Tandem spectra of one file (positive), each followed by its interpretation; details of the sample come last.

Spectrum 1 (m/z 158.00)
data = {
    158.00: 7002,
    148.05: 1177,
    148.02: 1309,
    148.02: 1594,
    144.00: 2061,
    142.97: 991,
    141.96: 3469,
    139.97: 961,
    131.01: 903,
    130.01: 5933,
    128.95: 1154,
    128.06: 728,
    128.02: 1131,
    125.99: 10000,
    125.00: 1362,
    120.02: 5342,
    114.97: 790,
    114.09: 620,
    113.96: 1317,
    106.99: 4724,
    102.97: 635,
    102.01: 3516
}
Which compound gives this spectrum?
Reads as calcium adduct ion (CaC6H7ONa+). (p = 0.81).

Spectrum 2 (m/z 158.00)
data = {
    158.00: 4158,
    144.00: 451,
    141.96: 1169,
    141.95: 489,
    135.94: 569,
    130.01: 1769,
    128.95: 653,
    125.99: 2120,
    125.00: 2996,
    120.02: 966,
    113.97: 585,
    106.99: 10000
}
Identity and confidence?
Reads as calcium adduct ion (CaC6H7ONa+). (p = 0.78).

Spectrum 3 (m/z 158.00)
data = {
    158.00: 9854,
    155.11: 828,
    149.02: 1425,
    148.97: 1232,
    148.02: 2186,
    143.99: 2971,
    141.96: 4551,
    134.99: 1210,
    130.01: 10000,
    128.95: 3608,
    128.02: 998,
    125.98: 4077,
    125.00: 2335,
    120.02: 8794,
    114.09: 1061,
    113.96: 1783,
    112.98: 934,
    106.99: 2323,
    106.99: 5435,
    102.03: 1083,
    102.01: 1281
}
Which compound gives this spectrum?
Reads as calcium adduct ion (CaC6H7ONa+). (p = 0.81).

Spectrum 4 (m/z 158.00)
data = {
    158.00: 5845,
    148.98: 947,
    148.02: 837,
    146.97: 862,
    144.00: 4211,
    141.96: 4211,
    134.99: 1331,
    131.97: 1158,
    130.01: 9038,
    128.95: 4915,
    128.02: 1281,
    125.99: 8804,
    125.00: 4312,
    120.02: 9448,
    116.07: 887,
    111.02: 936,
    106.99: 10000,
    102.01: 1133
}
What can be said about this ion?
Reads as calcium adduct ion (CaC6H7ONa+). (p = 0.81).

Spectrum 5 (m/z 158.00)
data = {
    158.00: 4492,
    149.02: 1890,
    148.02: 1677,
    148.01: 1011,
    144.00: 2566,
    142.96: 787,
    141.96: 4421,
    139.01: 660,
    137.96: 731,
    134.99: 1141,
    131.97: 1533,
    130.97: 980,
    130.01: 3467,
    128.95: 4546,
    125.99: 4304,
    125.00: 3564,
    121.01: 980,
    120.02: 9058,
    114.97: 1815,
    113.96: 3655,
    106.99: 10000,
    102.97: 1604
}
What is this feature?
Reads as calcium adduct ion (CaC6H7ONa+). (p = 0.78).

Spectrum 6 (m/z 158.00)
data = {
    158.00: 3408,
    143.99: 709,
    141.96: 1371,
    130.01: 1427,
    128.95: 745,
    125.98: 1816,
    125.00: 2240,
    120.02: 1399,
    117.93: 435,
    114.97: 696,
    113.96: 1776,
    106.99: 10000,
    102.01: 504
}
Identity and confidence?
Reads as calcium adduct ion (CaC6H7ONa+). (p = 0.78).

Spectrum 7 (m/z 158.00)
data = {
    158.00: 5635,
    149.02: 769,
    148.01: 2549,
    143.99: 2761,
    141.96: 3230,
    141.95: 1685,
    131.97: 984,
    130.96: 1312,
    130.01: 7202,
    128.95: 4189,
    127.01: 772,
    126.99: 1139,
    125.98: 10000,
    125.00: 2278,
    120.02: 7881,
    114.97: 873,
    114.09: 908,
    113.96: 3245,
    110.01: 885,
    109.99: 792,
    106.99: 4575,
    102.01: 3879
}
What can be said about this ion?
Reads as calcium adduct ion (CaC6H7ONa+). (p = 0.81).

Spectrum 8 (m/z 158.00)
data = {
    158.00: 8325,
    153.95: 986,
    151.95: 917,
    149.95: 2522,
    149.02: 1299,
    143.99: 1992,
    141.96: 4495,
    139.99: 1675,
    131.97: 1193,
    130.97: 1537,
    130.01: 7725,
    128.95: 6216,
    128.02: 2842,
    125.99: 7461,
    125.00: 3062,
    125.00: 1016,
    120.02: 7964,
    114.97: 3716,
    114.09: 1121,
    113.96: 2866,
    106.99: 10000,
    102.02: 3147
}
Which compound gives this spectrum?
Reads as calcium adduct ion (CaC6H7ONa+). (p = 0.78).

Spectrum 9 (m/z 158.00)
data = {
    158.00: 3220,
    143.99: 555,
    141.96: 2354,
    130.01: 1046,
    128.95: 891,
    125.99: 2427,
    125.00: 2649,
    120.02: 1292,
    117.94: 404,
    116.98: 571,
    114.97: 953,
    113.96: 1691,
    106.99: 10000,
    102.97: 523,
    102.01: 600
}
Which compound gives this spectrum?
Reads as calcium adduct ion (CaC6H7ONa+). (p = 0.78).

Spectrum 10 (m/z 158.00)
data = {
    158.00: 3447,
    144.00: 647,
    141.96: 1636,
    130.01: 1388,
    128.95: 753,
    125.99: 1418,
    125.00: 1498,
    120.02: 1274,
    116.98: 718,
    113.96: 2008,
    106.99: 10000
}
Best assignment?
Reads as calcium adduct ion (CaC6H7ONa+). (p = 0.78).

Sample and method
MS platform: Xevo G2-S QTof
Run type: blank
Method: Xevo G2-S QTof, reverse phase C18, ESI positive
Study: Fungi from Brazilian Amazon
Tags: Brazilian, Amazon
Accession: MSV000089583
